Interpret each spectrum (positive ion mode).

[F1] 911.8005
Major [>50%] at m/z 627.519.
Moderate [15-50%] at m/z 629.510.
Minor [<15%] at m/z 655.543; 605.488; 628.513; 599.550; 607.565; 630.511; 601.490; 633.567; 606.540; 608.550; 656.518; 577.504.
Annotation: The ion is C57H108NaO6+. This scan alone may not settle the call. Much of the strong signal is not assigned to this ion. Elutes at 29.2 min.

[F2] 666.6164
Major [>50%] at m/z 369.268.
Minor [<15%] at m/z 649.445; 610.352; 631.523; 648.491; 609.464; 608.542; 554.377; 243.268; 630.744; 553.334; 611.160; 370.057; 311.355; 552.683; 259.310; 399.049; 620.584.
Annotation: Best ion formula, uncertain: C45H80NO2+. This scan alone may not settle the call. Elutes at 28.7 min.

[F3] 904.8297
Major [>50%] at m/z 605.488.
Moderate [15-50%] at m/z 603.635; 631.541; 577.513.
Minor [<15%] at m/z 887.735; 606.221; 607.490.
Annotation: The ion is C57H110NO6+. Much of the strong signal is not assigned to this ion. Elutes at 28.5 min.

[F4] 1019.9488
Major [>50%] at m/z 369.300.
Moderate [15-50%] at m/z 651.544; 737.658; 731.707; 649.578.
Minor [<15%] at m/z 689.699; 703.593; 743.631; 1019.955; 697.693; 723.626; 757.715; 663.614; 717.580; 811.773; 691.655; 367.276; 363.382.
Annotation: Best ion formula, uncertain: C72H123O2+. This scan alone may not settle the call. Much of the strong signal is not assigned to this ion. Elutes at 28.9 min.

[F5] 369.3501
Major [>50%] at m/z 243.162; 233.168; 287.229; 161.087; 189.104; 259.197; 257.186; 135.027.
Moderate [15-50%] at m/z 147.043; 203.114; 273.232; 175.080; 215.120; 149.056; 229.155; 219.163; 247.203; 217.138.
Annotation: The ion is C27H45+. This scan alone may not settle the call. Much of the strong signal is not assigned to this ion. Elutes at 28.8 min.

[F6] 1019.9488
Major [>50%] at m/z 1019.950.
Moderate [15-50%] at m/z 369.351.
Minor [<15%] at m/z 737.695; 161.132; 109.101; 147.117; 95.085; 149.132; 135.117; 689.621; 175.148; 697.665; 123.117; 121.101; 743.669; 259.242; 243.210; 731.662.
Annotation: C72H123O2+; most likely C72H122O2 as [M+H]+. No structure assigned. This scan alone may not settle the call. Elutes at 28.9 min.
Peak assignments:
- 1019.950 = C72H123O2+ (precursor)
- 743.669 = C52H87O2+
- 737.695 = C54H89+
- 697.665 = C51H85+
- 689.621 = C48H81O2+
- 369.351 = C27H45+
- 259.242 = C19H31+
- 243.210 = C18H27+
- 175.148 = C13H19+
- 161.132 = C12H17+
- 149.132 = C11H17+
- 147.117 = C11H15+
- 135.117 = C10H15+
- 123.117 = C9H15+
- 121.101 = C9H13+
- 109.101 = C8H13+
- 95.085 = C7H11+
Ranked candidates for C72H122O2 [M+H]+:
- CC(C)CCCC(C)C1CCC2C3CC=C4CC(CCCCCCCCC=CCCCCCCCC(=O)OC5CCC6(C)C(=CCC7C6CCC6(C)C(C(C)CCCC(C)C)CCC76)C5)CCC4(C)C3CCC12C (25%)
- none of these (75%)

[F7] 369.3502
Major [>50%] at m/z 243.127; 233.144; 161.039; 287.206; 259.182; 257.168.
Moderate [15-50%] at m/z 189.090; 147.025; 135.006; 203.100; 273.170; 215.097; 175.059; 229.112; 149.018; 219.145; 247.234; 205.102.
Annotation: The ion is C27H45+. This scan alone may not settle the call. Much of the strong signal is not assigned to this ion. Elutes at 28.7 min.

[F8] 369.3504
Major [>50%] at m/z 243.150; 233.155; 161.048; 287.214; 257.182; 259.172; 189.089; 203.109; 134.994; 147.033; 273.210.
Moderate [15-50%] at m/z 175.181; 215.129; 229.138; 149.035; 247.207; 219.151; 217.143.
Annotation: The ion is C27H45+. This scan alone may not settle the call. Much of the strong signal is not assigned to this ion. Elutes at 29.2 min.

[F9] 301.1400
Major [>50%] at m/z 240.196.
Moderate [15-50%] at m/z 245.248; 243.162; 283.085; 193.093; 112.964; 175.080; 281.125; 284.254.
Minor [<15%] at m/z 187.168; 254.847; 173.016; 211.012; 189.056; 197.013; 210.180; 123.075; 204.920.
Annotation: Best ion formula, uncertain: C16H22NaO4+. This scan alone may not settle the call. Much of the strong signal is not assigned to this ion. Elutes at 29.2 min.

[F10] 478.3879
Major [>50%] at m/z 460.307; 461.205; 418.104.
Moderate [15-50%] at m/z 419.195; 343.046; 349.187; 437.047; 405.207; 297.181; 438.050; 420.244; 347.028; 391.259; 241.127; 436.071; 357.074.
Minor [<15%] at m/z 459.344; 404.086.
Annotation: Best ion formula, uncertain: C29H52NO4+. Much of the strong signal is not assigned to this ion. Elutes at 29.5 min.

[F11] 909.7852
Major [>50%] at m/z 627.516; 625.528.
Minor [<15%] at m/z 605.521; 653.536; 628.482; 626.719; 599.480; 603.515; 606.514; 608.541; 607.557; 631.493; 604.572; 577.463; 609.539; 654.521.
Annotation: The ion is C57H106NaO6+. This scan alone may not settle the call. Much of the strong signal is not assigned to this ion. Elutes at 28.5 min.

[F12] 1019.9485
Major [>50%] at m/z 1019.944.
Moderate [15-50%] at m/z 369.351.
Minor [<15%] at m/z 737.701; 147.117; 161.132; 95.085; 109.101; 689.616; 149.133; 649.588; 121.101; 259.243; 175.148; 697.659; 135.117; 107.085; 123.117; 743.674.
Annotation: Fragments with one fitting formula: 161.132 C12H17+, 149.133 C11H17+, 147.117 C11H15+, 135.117 C10H15+, 123.117 C9H15+, 121.101 C9H13+, 109.101 C8H13+, 95.085 C7H11+. Elutes at 29.1 min.

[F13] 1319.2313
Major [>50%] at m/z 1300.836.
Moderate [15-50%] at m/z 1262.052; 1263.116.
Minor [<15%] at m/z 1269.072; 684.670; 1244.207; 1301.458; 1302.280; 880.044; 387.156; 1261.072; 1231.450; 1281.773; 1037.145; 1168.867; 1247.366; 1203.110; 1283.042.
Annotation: The ion is C90H160NO4+. Another ion of the same compound would help confirm this. Much of the strong signal is not assigned to this ion. Elutes at 28.9 min.

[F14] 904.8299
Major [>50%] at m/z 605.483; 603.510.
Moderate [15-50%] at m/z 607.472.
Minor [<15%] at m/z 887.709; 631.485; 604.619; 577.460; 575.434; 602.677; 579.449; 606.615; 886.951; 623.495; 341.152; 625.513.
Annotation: Best ion formula, uncertain: C57H110NO6+. This scan alone may not settle the call. Much of the strong signal is not assigned to this ion. Elutes at 28.8 min.

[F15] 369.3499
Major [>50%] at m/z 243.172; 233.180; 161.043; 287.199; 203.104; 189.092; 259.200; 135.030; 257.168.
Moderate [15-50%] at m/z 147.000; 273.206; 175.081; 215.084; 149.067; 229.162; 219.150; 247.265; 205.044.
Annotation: The ion is C27H45+. This scan alone may not settle the call. Much of the strong signal is not assigned to this ion. Elutes at 29.0 min.

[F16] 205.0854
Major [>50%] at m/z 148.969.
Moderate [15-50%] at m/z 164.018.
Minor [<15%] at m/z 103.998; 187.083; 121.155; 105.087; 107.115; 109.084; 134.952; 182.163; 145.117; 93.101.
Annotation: The ion is C12H13O3+. This scan alone may not settle the call. Much of the strong signal is not assigned to this ion. Elutes at 29.2 min.

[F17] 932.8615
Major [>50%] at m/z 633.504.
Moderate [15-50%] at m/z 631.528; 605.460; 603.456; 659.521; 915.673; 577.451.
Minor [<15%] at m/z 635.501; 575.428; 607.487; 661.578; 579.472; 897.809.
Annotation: The ion is C59H114NO6+. This scan alone may not settle the call. Much of the strong signal is not assigned to this ion. Elutes at 29.2 min.

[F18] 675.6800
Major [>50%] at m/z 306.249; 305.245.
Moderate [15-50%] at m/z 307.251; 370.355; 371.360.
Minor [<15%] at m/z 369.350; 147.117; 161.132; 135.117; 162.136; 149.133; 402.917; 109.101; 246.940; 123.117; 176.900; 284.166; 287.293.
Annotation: Fragments with one fitting formula: 161.132 C12H17+, 149.133 C11H17+, 147.117 C11H15+. Elutes at 29.1 min.

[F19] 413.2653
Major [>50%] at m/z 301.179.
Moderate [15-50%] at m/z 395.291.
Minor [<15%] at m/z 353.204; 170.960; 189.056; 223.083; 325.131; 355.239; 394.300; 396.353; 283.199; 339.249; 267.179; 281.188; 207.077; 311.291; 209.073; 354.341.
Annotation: Best ion formula, uncertain: C24H38NaO4+. Class: Phenol esters. Elutes at 29.3 min.
Peak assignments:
- 301.179 = C19H25O3+

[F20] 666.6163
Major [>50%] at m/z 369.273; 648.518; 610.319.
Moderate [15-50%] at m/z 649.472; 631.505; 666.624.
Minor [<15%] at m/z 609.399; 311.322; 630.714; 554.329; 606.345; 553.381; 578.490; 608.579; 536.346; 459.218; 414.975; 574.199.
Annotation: Best ion formula, uncertain: C45H80NO2+. This scan alone may not settle the call. Much of the strong signal is not assigned to this ion. Elutes at 29.3 min.

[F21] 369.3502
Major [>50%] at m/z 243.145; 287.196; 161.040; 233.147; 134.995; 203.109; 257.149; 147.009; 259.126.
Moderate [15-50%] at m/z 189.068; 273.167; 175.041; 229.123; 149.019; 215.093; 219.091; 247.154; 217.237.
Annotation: The ion is C27H45+. This scan alone may not settle the call. Much of the strong signal is not assigned to this ion. Elutes at 28.5 min.

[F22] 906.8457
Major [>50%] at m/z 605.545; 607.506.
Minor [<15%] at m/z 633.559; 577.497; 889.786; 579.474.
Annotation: The ion is C57H112NO6+. This scan alone may not settle the call. Elutes at 29.2 min.

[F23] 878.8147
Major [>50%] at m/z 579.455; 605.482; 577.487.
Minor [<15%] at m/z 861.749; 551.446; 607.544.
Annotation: Best ion formula, uncertain: C55H108NO6+. Much of the strong signal is not assigned to this ion. Elutes at 28.7 min.

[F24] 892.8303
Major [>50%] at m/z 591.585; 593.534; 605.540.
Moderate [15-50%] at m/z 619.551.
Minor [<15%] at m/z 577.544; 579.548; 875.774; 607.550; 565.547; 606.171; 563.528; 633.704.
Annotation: The ion is C56H110NO6+. Elutes at 28.8 min.

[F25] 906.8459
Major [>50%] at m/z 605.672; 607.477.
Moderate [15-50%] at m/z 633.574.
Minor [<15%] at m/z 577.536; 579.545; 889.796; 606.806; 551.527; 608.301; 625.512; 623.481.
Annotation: Best ion formula, uncertain: C57H112NO6+. Elutes at 29.1 min.

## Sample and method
Organism: Homo sapiens
MS platform: LTQ Velos ETD
Sample metadata: method: LC-MS/MS lipidomics positive mode; clinical group: undiagnosed disease network participant (proband or relative); material: blood plasma
Dataset: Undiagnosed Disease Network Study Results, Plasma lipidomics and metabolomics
